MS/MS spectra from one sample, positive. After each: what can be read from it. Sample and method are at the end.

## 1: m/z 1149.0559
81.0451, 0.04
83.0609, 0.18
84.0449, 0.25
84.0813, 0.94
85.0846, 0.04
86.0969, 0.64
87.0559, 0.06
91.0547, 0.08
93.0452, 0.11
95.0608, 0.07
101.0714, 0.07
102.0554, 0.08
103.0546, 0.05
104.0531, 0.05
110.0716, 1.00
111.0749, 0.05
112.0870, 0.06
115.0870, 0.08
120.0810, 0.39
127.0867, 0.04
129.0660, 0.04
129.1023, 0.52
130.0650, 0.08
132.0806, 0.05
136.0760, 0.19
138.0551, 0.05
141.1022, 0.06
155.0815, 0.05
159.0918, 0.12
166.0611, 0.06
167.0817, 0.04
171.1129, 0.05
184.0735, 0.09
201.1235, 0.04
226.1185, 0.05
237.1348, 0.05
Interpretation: Low-mass fragments fit 159.0918 C10H11N2+, 130.0650 C9H8N+, 120.0810 C8H10N+, 115.0870 C5H11N2O+, 112.0870 C5H10N3+, 110.0716 C5H8N3+, 102.0554 C4H8NO2+, 101.0714 C4H9N2O+, 95.0608 C5H7N2+, 93.0452 C5H5N2+, 91.0547 C7H7+, 87.0559 C3H7N2O+, 86.0969 C5H12N+, 84.0813 C5H10N+, 84.0449 C4H6NO+, 83.0609 C4H7N2+. Often a marker: 120.0810 (phenylalanine immonium), 110.0716 (histidine immonium), 84.0813 (lysine or pipecolate immonium); isomers are possible. Retention time: 5.9 min.

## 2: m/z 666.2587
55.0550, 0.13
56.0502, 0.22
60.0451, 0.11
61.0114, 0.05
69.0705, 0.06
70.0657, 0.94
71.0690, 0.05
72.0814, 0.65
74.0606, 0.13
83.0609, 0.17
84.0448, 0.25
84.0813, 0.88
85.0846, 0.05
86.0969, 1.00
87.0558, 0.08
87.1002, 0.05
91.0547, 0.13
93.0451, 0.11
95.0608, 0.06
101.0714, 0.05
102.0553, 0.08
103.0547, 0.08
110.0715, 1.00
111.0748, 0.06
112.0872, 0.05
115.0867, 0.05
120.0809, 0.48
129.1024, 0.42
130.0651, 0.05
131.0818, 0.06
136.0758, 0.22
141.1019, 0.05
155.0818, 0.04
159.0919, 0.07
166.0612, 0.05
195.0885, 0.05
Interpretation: Low-mass fragments fit 159.0919 C10H11N2+, 131.0818 C5H11N2O2+, 120.0809 C8H10N+, 115.0867 C5H11N2O+, 110.0715 C5H8N3+, 103.0547 C8H7+, 102.0553 C4H8NO2+, 101.0714 C4H9N2O+, 95.0608 C5H7N2+, 93.0451 C5H5N2+, 91.0547 C7H7+, 87.0558 C3H7N2O+, 86.0969 C5H12N+, 84.0813 C5H10N+, 84.0448 C4H6NO+, 83.0609 C4H7N2+, 74.0606 C3H8NO+, 72.0814 C4H10N+, 70.0657 C4H8N+, 69.0705 C5H9+, 60.0451 C2H6NO+, 56.0502 C3H6N+, 55.0550 C4H7+. Often a marker: 120.0809 (phenylalanine immonium), 110.0715 (histidine immonium), 86.0969 (leucine or isoleucine immonium); isomers are possible. Retention time: 5.9 min.

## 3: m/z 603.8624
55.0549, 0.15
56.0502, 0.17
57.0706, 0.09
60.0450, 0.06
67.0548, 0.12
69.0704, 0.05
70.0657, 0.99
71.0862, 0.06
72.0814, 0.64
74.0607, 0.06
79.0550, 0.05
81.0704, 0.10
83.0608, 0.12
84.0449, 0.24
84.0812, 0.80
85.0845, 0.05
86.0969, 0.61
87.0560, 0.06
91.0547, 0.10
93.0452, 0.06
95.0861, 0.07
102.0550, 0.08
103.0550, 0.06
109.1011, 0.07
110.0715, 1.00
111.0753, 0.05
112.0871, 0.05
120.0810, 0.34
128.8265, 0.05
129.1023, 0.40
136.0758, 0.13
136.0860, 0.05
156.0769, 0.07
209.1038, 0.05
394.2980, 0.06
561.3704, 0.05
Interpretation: Low-mass fragments fit 156.0769 C6H10N3O2+, 120.0810 C8H10N+, 110.0715 C5H8N3+, 109.1011 C8H13+, 103.0550 C8H7+, 102.0550 C4H8NO2+, 95.0861 C7H11+, 93.0452 C5H5N2+, 91.0547 C7H7+, 87.0560 C3H7N2O+, 86.0969 C5H12N+, 84.0812 C5H10N+, 84.0449 C4H6NO+, 83.0608 C4H7N2+, 81.0704 C6H9+, 74.0607 C3H8NO+, 72.0814 C4H10N+, 71.0862 C5H11+, 70.0657 C4H8N+, 67.0548 C5H7+, 60.0450 C2H6NO+, 57.0706 C4H9+, 56.0502 C3H6N+, 55.0549 C4H7+. Often a marker: 120.0810 (phenylalanine immonium), 110.0715 (histidine immonium), 86.0969 (leucine or isoleucine immonium); isomers are possible. Retention time: 6.0 min.

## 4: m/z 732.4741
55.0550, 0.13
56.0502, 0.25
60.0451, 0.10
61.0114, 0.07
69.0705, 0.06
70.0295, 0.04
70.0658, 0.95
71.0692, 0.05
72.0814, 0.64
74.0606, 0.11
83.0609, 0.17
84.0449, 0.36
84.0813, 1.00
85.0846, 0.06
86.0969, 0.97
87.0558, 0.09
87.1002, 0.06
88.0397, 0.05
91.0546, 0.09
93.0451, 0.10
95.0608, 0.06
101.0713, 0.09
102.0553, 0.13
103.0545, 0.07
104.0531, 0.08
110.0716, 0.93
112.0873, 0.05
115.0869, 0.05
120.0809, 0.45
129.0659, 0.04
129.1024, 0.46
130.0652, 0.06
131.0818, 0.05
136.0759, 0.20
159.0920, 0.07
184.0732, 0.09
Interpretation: Low-mass fragments fit 159.0920 C10H11N2+, 131.0818 C5H11N2O2+, 130.0652 C9H8N+, 120.0809 C8H10N+, 115.0869 C5H11N2O+, 110.0716 C5H8N3+, 103.0545 C8H7+, 102.0553 C4H8NO2+, 101.0713 C4H9N2O+, 95.0608 C5H7N2+, 93.0451 C5H5N2+, 91.0546 C7H7+, 88.0397 C3H6NO2+, 87.0558 C3H7N2O+, 86.0969 C5H12N+, 84.0813 C5H10N+, 84.0449 C4H6NO+, 83.0609 C4H7N2+, 74.0606 C3H8NO+, 72.0814 C4H10N+, 70.0658 C4H8N+, 69.0705 C5H9+, 60.0451 C2H6NO+, 56.0502 C3H6N+, 55.0550 C4H7+. Often a marker: 120.0809 (phenylalanine immonium), 110.0716 (histidine immonium), 84.0813 (lysine or pipecolate immonium); isomers are possible. Retention time: 6.0 min.

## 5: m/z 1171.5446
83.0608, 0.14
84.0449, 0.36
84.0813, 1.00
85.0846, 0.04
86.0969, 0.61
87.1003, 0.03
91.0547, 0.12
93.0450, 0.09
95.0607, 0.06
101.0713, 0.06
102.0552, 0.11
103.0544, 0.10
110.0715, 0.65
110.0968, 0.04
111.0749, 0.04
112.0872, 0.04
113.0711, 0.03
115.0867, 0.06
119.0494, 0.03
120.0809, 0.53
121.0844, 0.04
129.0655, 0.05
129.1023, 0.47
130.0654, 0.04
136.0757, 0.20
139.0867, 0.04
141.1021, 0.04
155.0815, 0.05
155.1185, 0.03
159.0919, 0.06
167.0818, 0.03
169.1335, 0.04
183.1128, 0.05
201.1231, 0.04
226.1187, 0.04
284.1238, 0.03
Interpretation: Low-mass fragments fit 159.0919 C10H11N2+, 129.0655 C5H9N2O2+, 120.0809 C8H10N+, 115.0867 C5H11N2O+, 110.0715 C5H8N3+, 103.0544 C8H7+, 102.0552 C4H8NO2+, 101.0713 C4H9N2O+, 95.0607 C5H7N2+, 93.0450 C5H5N2+, 91.0547 C7H7+, 86.0969 C5H12N+, 84.0813 C5H10N+, 84.0449 C4H6NO+, 83.0608 C4H7N2+. Often a marker: 120.0809 (phenylalanine immonium), 110.0715 (histidine immonium), 86.0969 (leucine or isoleucine immonium); isomers are possible. Retention time: 6.0 min.

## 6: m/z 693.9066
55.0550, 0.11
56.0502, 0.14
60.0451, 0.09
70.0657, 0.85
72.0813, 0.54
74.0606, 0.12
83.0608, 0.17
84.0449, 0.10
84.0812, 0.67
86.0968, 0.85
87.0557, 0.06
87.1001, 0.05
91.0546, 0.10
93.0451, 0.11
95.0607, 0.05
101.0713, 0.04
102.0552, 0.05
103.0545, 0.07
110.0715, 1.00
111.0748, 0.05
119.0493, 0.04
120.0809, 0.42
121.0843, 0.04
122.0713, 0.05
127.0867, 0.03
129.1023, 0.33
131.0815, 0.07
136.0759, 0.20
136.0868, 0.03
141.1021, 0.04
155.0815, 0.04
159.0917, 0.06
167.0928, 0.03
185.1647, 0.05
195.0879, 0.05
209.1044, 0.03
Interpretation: Low-mass fragments fit 159.0917 C10H11N2+, 131.0815 C5H11N2O2+, 120.0809 C8H10N+, 110.0715 C5H8N3+, 103.0545 C8H7+, 102.0552 C4H8NO2+, 95.0607 C5H7N2+, 93.0451 C5H5N2+, 91.0546 C7H7+, 87.0557 C3H7N2O+, 86.0968 C5H12N+, 84.0812 C5H10N+, 84.0449 C4H6NO+, 83.0608 C4H7N2+, 74.0606 C3H8NO+, 72.0813 C4H10N+, 70.0657 C4H8N+, 60.0451 C2H6NO+, 56.0502 C3H6N+, 55.0550 C4H7+. Often a marker: 120.0809 (phenylalanine immonium), 110.0715 (histidine immonium), 86.0968 (leucine or isoleucine immonium); isomers are possible. Retention time: 6.0 min.

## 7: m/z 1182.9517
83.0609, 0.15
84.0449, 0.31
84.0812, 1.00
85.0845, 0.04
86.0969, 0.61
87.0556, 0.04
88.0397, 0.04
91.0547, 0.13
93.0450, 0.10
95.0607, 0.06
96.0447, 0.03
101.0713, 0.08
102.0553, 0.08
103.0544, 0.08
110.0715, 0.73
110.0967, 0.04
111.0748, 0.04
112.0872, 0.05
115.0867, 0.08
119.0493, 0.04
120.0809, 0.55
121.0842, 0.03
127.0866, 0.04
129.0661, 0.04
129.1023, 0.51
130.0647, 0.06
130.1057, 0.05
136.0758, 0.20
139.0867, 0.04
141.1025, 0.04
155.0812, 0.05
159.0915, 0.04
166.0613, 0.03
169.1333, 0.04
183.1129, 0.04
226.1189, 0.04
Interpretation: Low-mass fragments fit 130.0647 C9H8N+, 120.0809 C8H10N+, 115.0867 C5H11N2O+, 110.0715 C5H8N3+, 103.0544 C8H7+, 102.0553 C4H8NO2+, 101.0713 C4H9N2O+, 95.0607 C5H7N2+, 93.0450 C5H5N2+, 91.0547 C7H7+, 86.0969 C5H12N+, 84.0812 C5H10N+, 84.0449 C4H6NO+, 83.0609 C4H7N2+. Often a marker: 120.0809 (phenylalanine immonium), 110.0715 (histidine immonium), 86.0969 (leucine or isoleucine immonium); isomers are possible. Retention time: 6.0 min.

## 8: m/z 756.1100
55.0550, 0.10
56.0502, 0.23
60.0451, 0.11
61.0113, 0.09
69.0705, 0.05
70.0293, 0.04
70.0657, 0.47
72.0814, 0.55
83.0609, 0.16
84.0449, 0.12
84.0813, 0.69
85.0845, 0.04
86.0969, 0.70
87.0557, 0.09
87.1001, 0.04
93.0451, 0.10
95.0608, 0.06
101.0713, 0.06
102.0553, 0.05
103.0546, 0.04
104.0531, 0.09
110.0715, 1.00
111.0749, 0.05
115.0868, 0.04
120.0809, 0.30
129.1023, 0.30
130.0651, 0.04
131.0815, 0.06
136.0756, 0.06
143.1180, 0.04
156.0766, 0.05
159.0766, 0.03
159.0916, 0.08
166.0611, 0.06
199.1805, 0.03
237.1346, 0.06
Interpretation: Low-mass fragments fit 159.0916 C10H11N2+, 156.0766 C6H10N3O2+, 131.0815 C5H11N2O2+, 120.0809 C8H10N+, 110.0715 C5H8N3+, 101.0713 C4H9N2O+, 95.0608 C5H7N2+, 93.0451 C5H5N2+, 87.0557 C3H7N2O+, 86.0969 C5H12N+, 84.0813 C5H10N+, 84.0449 C4H6NO+, 83.0609 C4H7N2+, 72.0814 C4H10N+, 70.0657 C4H8N+, 69.0705 C5H9+, 60.0451 C2H6NO+, 56.0502 C3H6N+, 55.0550 C4H7+. Often a marker: 120.0809 (phenylalanine immonium), 110.0715 (histidine immonium), 86.0969 (leucine or isoleucine immonium); isomers are possible. Retention time: 6.0 min.

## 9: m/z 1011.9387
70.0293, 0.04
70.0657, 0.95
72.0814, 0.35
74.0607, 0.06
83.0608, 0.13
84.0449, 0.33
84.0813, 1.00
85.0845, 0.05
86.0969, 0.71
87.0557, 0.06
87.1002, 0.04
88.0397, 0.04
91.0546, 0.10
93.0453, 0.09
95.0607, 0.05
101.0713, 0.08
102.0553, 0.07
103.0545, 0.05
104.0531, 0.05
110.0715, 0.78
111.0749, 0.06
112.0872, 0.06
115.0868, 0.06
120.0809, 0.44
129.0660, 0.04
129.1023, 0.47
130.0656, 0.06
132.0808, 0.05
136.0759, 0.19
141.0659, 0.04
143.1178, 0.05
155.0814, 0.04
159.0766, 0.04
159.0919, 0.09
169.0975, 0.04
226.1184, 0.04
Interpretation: Low-mass fragments fit 159.0919 C10H11N2+, 132.0808 C9H10N+, 130.0656 C9H8N+, 120.0809 C8H10N+, 115.0868 C5H11N2O+, 112.0872 C5H10N3+, 110.0715 C5H8N3+, 103.0545 C8H7+, 102.0553 C4H8NO2+, 101.0713 C4H9N2O+, 95.0607 C5H7N2+, 93.0453 C5H5N2+, 91.0546 C7H7+, 87.0557 C3H7N2O+, 86.0969 C5H12N+, 84.0813 C5H10N+, 84.0449 C4H6NO+, 83.0608 C4H7N2+, 74.0607 C3H8NO+, 72.0814 C4H10N+, 70.0657 C4H8N+. Often a marker: 120.0809 (phenylalanine immonium), 110.0715 (histidine immonium), 86.0969 (leucine or isoleucine immonium); isomers are possible. Retention time: 6.0 min.

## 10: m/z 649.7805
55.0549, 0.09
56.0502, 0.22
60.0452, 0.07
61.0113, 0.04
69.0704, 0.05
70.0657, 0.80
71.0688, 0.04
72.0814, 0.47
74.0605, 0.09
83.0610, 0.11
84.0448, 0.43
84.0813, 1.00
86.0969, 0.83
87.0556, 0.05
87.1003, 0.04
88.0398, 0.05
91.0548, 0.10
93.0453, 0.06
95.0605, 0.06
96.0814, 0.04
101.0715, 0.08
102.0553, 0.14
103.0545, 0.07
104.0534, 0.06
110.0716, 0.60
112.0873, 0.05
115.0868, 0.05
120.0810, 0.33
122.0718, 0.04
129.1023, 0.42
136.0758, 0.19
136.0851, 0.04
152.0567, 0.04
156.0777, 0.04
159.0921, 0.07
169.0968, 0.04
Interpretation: Low-mass fragments fit 159.0921 C10H11N2+, 120.0810 C8H10N+, 112.0873 C5H10N3+, 110.0716 C5H8N3+, 103.0545 C8H7+, 102.0553 C4H8NO2+, 101.0715 C4H9N2O+, 95.0605 C5H7N2+, 93.0453 C5H5N2+, 91.0548 C7H7+, 86.0969 C5H12N+, 84.0813 C5H10N+, 84.0448 C4H6NO+, 83.0610 C4H7N2+, 74.0605 C3H8NO+, 72.0814 C4H10N+, 70.0657 C4H8N+, 60.0452 C2H6NO+, 56.0502 C3H6N+, 55.0549 C4H7+. Often a marker: 120.0810 (phenylalanine immonium), 110.0716 (histidine immonium), 86.0969 (leucine or isoleucine immonium); isomers are possible. Retention time: 6.0 min.

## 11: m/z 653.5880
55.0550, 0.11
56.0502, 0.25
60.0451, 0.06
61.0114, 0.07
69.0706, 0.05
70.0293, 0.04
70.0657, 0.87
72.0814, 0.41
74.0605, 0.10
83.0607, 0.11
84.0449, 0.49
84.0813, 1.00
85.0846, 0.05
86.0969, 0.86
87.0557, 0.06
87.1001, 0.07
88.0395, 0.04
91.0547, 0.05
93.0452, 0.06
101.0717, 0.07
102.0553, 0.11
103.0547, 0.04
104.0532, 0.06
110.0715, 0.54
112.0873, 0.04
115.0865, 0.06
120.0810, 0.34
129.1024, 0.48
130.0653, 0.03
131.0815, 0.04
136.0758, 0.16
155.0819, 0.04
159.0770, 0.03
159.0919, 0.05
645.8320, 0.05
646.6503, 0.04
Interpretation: Low-mass fragments fit 159.0919 C10H11N2+, 120.0810 C8H10N+, 115.0865 C5H11N2O+, 110.0715 C5H8N3+, 102.0553 C4H8NO2+, 101.0717 C4H9N2O+, 93.0452 C5H5N2+, 87.0557 C3H7N2O+, 86.0969 C5H12N+, 84.0813 C5H10N+, 84.0449 C4H6NO+, 83.0607 C4H7N2+, 74.0605 C3H8NO+, 72.0814 C4H10N+, 70.0657 C4H8N+, 69.0706 C5H9+, 60.0451 C2H6NO+, 56.0502 C3H6N+, 55.0550 C4H7+. Often a marker: 120.0810 (phenylalanine immonium), 110.0715 (histidine immonium), 86.0969 (leucine or isoleucine immonium); isomers are possible. Retention time: 6.1 min.

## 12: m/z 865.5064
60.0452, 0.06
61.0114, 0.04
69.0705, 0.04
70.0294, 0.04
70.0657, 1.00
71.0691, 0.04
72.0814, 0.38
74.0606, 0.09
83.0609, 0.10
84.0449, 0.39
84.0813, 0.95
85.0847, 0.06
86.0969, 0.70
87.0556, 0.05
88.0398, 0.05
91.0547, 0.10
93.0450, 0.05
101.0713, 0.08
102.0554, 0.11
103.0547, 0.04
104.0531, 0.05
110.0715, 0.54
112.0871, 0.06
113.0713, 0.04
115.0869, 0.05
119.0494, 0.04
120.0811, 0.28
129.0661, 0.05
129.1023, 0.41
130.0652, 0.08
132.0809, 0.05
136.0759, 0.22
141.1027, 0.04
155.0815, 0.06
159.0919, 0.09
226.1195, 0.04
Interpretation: Low-mass fragments fit 159.0919 C10H11N2+, 130.0652 C9H8N+, 120.0811 C8H10N+, 112.0871 C5H10N3+, 110.0715 C5H8N3+, 102.0554 C4H8NO2+, 101.0713 C4H9N2O+, 93.0450 C5H5N2+, 91.0547 C7H7+, 87.0556 C3H7N2O+, 86.0969 C5H12N+, 84.0813 C5H10N+, 84.0449 C4H6NO+, 83.0609 C4H7N2+, 74.0606 C3H8NO+, 72.0814 C4H10N+, 70.0657 C4H8N+, 60.0452 C2H6NO+. Often a marker: 120.0811 (phenylalanine immonium), 110.0715 (histidine immonium), 86.0969 (leucine or isoleucine immonium); isomers are possible. Retention time: 6.1 min.

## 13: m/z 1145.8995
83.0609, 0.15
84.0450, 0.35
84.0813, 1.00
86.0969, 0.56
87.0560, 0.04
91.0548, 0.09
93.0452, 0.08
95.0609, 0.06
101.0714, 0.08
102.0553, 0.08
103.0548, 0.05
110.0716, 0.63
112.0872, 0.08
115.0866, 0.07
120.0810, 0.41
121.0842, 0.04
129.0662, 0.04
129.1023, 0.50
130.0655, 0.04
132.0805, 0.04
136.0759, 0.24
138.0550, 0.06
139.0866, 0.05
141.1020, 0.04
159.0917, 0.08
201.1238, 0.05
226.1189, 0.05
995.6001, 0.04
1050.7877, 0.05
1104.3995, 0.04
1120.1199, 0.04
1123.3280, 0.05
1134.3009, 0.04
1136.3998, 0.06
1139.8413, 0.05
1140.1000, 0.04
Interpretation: Low-mass fragments fit 159.0917 C10H11N2+, 120.0810 C8H10N+, 115.0866 C5H11N2O+, 112.0872 C5H10N3+, 110.0716 C5H8N3+, 103.0548 C8H7+, 102.0553 C4H8NO2+, 101.0714 C4H9N2O+, 95.0609 C5H7N2+, 93.0452 C5H5N2+, 91.0548 C7H7+, 86.0969 C5H12N+, 84.0813 C5H10N+, 84.0450 C4H6NO+, 83.0609 C4H7N2+. Often a marker: 120.0810 (phenylalanine immonium), 110.0716 (histidine immonium), 86.0969 (leucine or isoleucine immonium); isomers are possible. Retention time: 6.1 min.

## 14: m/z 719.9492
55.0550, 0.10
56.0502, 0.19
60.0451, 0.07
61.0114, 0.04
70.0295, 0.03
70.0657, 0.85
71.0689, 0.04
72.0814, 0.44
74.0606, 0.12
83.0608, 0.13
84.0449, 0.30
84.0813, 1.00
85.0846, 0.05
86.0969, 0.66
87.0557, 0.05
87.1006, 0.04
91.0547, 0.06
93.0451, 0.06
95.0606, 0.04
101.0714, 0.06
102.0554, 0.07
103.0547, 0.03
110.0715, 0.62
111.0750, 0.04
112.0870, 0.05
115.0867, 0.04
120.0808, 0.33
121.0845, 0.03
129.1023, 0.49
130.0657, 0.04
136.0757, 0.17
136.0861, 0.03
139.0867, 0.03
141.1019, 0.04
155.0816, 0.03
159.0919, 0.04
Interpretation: Low-mass fragments fit 120.0808 C8H10N+, 112.0870 C5H10N3+, 110.0715 C5H8N3+, 102.0554 C4H8NO2+, 101.0714 C4H9N2O+, 93.0451 C5H5N2+, 91.0547 C7H7+, 86.0969 C5H12N+, 84.0813 C5H10N+, 84.0449 C4H6NO+, 83.0608 C4H7N2+, 74.0606 C3H8NO+, 72.0814 C4H10N+, 70.0657 C4H8N+, 60.0451 C2H6NO+, 56.0502 C3H6N+, 55.0550 C4H7+. Often a marker: 120.0808 (phenylalanine immonium), 110.0715 (histidine immonium), 86.0969 (leucine or isoleucine immonium); isomers are possible. Retention time: 6.1 min.

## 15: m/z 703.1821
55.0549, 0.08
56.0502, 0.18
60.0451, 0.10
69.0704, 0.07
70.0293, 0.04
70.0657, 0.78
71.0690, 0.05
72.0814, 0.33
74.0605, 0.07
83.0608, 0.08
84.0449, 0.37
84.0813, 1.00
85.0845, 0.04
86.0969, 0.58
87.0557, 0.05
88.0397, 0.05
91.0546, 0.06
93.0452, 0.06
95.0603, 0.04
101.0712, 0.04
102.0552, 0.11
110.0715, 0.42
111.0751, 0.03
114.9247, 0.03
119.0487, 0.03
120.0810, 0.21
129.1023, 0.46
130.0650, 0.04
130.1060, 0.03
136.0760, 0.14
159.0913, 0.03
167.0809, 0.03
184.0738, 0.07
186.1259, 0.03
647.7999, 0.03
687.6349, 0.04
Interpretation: Low-mass fragments fit 120.0810 C8H10N+, 110.0715 C5H8N3+, 102.0552 C4H8NO2+, 93.0452 C5H5N2+, 91.0546 C7H7+, 88.0397 C3H6NO2+, 86.0969 C5H12N+, 84.0813 C5H10N+, 84.0449 C4H6NO+, 83.0608 C4H7N2+, 74.0605 C3H8NO+, 72.0814 C4H10N+, 70.0657 C4H8N+, 69.0704 C5H9+, 60.0451 C2H6NO+, 56.0502 C3H6N+, 55.0549 C4H7+. Often a marker: 120.0810 (phenylalanine immonium), 110.0715 (histidine immonium), 84.0813 (lysine or pipecolate immonium); isomers are possible. Retention time: 6.2 min.

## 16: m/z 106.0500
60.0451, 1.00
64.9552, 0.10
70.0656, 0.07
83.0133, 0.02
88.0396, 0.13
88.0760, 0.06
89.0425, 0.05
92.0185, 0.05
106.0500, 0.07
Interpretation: Likely SERINE, NC(CO)C(=O)O (C3H7NO3, [M+H]+). Class: Carboxylic acids and derivatives. (p = 0.82). Retention time: 6.3 min.
Ranked candidates for C3H7NO3 [M+H]+: 82% SERINE, NC(CO)C(=O)O; 18% something else
Peaks: 60.0451 C2H6NO+ (CH2O2 lost); 88.0396 C3H6NO2+ (H2O lost); 106.0500 precursor

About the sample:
Species: Golden Syrian hamster
Mass spectrometer: Q Exactive Plus
Study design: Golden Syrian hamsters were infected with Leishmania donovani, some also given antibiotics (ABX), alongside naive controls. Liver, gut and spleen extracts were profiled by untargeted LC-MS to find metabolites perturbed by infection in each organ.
Sample metadata: health: infected with Leishmania donovani; material: spleen; method: C8 column, positive mode, Q Exactive Plus; treatment: antibiotics
Study: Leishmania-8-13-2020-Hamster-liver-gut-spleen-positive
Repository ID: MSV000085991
